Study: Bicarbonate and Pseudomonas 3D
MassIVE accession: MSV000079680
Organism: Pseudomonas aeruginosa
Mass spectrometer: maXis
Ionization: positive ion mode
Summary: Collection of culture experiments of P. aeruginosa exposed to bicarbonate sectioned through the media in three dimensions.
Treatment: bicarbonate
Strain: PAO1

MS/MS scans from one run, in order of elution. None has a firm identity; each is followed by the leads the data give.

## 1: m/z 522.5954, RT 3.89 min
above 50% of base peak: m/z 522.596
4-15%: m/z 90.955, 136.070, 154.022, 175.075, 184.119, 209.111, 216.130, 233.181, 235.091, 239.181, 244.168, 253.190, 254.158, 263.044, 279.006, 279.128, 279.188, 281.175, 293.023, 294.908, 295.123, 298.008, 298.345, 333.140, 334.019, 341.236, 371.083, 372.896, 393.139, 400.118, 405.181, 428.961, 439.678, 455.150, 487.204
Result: Ion formula probably C36H76N+. This scan alone may not settle the call.

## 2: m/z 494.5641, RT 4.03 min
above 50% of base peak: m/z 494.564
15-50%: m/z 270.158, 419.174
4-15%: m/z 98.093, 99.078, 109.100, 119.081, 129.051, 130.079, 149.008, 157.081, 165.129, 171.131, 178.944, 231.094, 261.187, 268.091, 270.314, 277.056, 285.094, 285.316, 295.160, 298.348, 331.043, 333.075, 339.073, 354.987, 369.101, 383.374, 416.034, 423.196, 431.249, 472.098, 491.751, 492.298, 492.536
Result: Ion formula probably C34H72N+. This scan alone may not settle the call.

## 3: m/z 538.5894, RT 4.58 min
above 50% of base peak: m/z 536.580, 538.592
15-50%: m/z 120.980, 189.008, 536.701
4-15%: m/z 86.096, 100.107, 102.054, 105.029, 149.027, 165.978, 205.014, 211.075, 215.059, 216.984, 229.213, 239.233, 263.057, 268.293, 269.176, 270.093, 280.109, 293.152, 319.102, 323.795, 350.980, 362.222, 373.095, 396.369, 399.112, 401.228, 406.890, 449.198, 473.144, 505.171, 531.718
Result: Fragments with one fitting formula: 102.054 C4H8NO2+, 86.096 C5H12N+. No confident formula. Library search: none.

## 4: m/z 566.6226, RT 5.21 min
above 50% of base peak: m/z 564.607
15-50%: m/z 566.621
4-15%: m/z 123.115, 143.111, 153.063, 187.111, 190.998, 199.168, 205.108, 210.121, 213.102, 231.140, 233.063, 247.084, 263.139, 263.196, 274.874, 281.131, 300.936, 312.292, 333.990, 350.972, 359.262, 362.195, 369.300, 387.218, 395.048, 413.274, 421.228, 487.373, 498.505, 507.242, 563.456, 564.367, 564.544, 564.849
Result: Ion formula probably C38H80NO+.

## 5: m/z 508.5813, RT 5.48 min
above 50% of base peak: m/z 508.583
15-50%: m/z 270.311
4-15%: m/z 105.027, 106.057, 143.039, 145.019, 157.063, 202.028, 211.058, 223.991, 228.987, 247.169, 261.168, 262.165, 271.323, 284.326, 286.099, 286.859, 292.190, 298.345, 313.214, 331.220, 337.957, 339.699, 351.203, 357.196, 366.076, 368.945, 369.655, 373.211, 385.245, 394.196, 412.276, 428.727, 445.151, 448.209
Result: Ion formula probably C35H74N+.

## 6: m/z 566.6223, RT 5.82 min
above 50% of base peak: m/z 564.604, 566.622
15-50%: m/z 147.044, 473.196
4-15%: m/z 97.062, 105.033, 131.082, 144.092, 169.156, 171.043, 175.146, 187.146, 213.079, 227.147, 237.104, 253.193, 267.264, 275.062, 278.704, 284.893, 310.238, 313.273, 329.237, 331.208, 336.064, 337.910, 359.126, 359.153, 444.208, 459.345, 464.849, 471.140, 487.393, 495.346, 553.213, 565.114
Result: Tentative formulas, best first: C38H80NO+, score 0.14. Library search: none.

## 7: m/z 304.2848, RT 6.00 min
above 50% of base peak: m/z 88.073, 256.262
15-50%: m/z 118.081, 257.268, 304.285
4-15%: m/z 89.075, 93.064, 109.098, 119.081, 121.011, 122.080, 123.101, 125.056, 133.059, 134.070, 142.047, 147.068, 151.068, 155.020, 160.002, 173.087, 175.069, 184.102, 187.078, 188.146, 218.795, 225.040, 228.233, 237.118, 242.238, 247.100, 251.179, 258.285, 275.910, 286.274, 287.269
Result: Neutral losses: H2O to 286.274. Fragment formulas: 286.274 C17H36NO2+, 256.262 C16H34NO+. The ion is C17H38NO3+. Some main peaks are unassigned, so the spectrum may be mixed.

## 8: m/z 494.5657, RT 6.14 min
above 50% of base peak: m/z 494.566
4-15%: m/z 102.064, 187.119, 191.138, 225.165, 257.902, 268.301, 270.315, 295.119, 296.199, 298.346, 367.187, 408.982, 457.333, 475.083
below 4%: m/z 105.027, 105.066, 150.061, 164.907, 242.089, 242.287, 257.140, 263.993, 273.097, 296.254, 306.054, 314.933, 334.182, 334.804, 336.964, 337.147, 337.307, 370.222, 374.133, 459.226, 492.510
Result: Fragment formulas: 298.346 C20H44N+, 270.315 C18H40N+. Ion formula probably C34H72N+.

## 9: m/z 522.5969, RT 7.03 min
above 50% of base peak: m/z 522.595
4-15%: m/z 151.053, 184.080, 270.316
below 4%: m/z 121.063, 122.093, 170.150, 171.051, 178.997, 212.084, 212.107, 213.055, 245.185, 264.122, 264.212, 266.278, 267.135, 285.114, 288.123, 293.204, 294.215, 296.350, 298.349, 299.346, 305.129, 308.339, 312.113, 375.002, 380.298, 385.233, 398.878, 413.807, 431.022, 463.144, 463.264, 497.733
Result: Ion formula probably C36H76N+.

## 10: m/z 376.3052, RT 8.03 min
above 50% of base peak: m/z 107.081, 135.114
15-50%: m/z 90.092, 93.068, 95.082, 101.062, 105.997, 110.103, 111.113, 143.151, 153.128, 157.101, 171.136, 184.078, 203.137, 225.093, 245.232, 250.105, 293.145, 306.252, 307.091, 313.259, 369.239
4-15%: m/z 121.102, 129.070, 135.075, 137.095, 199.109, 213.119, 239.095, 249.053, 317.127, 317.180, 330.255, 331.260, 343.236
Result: Assigned ions: 157.101 C12H13+, 153.128 C10H17O+, 137.095 C9H13O+, 129.070 C10H9+. Ion formula probably C20H42NO5+. Some main peaks are unassigned, so the spectrum may be mixed.

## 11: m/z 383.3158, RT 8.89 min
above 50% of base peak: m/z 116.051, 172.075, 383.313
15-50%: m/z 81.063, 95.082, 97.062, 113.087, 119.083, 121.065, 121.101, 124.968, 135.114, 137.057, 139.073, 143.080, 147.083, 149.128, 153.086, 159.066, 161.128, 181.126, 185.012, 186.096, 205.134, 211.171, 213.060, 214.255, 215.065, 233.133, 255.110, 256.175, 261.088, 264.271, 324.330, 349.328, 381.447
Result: Neutral losses: H2S to 349.328. Fragments with one fitting formula: 121.101 C9H13+, 121.065 C8H9O+, 116.051 C8H6N+. No confident formula. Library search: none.
